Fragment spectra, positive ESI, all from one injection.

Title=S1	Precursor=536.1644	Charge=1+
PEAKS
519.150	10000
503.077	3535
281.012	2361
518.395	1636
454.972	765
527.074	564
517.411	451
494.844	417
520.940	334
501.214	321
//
Reads as siloxane background ion. A better scan would help confirm this. Eluted at 481 s.

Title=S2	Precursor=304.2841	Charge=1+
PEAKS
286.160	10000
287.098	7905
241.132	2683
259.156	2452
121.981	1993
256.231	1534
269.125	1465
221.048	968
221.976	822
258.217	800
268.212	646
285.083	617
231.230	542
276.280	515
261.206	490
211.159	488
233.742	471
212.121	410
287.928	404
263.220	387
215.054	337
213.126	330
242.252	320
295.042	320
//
Ion formula C17H38NO3+; adduct and structure open. A better scan would help confirm this. Much of the strong signal is not assigned to this ion. Eluted at 486 s.

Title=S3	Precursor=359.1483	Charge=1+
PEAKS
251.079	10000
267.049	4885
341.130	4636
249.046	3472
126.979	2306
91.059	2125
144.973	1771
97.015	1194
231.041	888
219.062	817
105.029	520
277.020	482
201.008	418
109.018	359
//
Best ion formula, uncertain: C20H23O6+. A better scan would help confirm this. Much of the strong signal is not assigned to this ion. Eluted at 487 s.

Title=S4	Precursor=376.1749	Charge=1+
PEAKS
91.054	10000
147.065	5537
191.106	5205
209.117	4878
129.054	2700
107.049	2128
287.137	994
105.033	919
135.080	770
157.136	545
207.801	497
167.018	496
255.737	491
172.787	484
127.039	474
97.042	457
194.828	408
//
Ion C20H26NO6+, likely [M+NH4]+ of C20H22O6; structure open. Eluted at 488 s.
Ranked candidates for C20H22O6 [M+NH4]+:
  OCC(O)C1OC(c2ccccc2)OC2COC(c3ccccc3)OC21 13%
  OC1COC(c2ccccc2)OC1C(O)C1COC(c2ccccc2)O1 8%
  OCC1OC(c2ccccc2)OC2C(CO)OC(c3ccccc3)OC12 8%
  OC(C1COC(c2ccccc2)O1)C(O)C1COC(c2ccccc2)O1 7%
  OC1COC(c2ccccc2)OC(C2COC(c3ccccc3)O2)C1O 5%
  not listed 59%
Peaks:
  209.117 C12H17O3+ (loss of C8H9NO3)
  191.106 C12H15O2+ (loss of C8H11NO4)
  147.065 C6H11O4+
  135.080 C9H11O+
  129.054 C6H9O3+
  127.039 C6H7O3+
  107.049 C7H7O+
  105.033 C7H5O+
  91.054 C7H7+

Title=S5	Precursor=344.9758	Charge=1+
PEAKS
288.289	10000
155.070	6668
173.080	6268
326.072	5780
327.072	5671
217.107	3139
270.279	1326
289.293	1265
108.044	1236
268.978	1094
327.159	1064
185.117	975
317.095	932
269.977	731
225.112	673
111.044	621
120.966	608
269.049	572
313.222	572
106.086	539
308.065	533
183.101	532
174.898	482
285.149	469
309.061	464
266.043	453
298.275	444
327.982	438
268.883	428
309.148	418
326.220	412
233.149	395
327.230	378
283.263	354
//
By mass alone: 108.044 C6H6NO+, 106.086 C4H12NO2+. No confident formula. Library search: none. Eluted at 493 s.

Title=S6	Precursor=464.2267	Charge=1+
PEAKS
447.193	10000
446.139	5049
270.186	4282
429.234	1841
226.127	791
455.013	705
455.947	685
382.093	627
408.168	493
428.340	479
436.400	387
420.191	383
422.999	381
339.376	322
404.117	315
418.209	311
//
Best ion formula, uncertain: C24H34NO8+. Eluted at 496 s.

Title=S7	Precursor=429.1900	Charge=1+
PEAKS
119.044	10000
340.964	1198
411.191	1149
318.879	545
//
Best ion formula, uncertain: C24H29O7+. Another ion of the same compound would help confirm this. Much of the strong signal is not assigned to this ion. Eluted at 514 s.

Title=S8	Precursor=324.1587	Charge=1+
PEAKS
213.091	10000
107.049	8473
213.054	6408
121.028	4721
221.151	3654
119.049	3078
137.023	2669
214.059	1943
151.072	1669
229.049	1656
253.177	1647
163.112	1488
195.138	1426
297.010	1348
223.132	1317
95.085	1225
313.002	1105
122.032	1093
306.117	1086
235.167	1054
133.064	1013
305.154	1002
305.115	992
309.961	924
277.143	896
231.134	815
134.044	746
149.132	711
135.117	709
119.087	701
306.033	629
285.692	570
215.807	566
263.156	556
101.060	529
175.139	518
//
Ion C20H22NO3+, likely [M+NH4]+ of C20H18O3; structure open. Eluted at 515 s.
Peaks:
  213.091 C14H13O2+ (loss of C6H9NO)
  213.054 C13H9O3+ (loss of C7H13N)
  163.112 C11H15O+ (loss of C9H7NO2)
  149.132 C11H17+ (loss of C9H5NO3)
  137.023 C7H5O3+ (loss of C13H17N)
  135.117 C10H15+ (loss of C10H7NO3)
  133.064 C9H9O+ (loss of C11H13NO2)
  121.028 C7H5O2+
  119.049 C8H7O+
  107.049 C7H7O+
  101.060 C5H9O2+
  95.085 C7H11+

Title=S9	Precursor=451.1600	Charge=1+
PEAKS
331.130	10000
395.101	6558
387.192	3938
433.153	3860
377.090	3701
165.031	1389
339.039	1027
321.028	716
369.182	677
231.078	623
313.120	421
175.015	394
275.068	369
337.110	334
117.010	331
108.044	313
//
Formula candidates: C21H28N2O7P+, score 0.31. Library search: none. Eluted at 520 s.

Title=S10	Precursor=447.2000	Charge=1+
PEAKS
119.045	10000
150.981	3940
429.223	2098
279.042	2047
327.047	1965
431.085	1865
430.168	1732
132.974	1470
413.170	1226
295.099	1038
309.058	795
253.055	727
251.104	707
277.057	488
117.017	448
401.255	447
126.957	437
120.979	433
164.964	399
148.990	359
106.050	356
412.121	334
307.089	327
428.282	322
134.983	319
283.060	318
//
Ion formula C24H31O8+; adduct and structure open. A better scan would help confirm this. Much of the strong signal is not assigned to this ion. Eluted at 523 s.

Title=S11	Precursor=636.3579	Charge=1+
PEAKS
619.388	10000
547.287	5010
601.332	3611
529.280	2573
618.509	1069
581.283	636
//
Ion formula C30H54NO13+; adduct and structure open. A better scan would help confirm this. Much of the strong signal is not assigned to this ion. Eluted at 527 s.

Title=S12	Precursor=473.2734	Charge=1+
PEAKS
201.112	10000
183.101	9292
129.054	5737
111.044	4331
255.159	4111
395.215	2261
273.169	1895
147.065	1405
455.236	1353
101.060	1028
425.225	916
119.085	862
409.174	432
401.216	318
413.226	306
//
Formula candidates: C24H41O9+, score 0.65. Assuming C24H41O9+: main product ions: 273.169 C14H25O5+, 255.159 C14H23O4+, 201.112 C10H17O4+, 183.101 C10H15O3+, 147.065 C6H11O4+, 129.054 C6H9O3+, 119.085 C9H11+, 111.044 C6H7O2+, 101.060 C5H9O2+. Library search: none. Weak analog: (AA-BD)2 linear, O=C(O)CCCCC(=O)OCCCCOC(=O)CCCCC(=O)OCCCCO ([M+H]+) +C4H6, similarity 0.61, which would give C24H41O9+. Eluted at 527 s.

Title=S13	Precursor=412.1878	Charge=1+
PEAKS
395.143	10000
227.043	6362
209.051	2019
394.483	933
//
Ion formula C21H31ClNO5+; adduct and structure open. A better scan would help confirm this. Much of the strong signal is not assigned to this ion. Eluted at 530 s.

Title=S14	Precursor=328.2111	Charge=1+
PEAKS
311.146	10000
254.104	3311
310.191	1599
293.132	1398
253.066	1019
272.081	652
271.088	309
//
Ion formula C17H30NO5+; adduct and structure open. A better scan would help confirm this. Much of the strong signal is not assigned to this ion. Eluted at 540 s.

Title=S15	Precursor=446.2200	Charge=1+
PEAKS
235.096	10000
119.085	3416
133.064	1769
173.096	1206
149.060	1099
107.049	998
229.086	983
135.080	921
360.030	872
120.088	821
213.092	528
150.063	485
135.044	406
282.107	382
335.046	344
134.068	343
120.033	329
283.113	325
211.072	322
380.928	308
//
By mass alone: 135.080 C9H11O+, 119.085 C9H11+, 107.049 C7H7O+. No confident formula. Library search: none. Eluted at 540 s.

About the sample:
Sample origin: Homo sapiens
Instrument: LTQ Orbitrap Velos
Preparation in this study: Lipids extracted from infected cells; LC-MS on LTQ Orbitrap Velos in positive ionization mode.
Dose: MOI 5
Material: cells
Time: 48 h post-infection
Treatment: icSARS-CoV delta ORF6 mutant infection
Method: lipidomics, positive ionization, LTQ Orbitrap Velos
Strain: 2B4
Dataset: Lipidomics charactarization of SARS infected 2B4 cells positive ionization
Tags: proteomics
